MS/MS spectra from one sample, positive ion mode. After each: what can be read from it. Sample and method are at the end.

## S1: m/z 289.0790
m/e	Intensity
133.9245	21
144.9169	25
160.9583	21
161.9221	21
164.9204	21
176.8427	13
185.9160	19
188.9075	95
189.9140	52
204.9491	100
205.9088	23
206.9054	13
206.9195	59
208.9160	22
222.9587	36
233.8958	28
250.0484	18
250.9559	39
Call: Reads as inorganic or metal-containing ion. This scan alone may not settle the call. Elutes at 3.6 min.

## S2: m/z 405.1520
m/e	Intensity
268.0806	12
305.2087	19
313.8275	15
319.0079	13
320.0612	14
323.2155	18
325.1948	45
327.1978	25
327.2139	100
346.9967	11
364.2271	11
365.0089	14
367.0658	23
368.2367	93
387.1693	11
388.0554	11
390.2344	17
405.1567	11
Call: Losses from the precursor: SO3 to 325.1948. Elutes at 3.6 min.

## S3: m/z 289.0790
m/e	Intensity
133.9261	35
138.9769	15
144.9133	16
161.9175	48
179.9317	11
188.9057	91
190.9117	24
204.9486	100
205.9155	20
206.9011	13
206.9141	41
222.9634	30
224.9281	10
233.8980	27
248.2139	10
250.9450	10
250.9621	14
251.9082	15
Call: Reads as inorganic or metal-containing ion. Elutes at 3.6 min.

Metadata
Mass spectrometer: Xevo TQ MS
Study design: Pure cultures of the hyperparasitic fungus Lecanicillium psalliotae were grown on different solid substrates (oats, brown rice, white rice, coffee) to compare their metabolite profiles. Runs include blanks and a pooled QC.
Sample metadata: run type: blank
Title: L psaliote H35 pure compared on three substrates
Keywords: Hyperparasite fungi
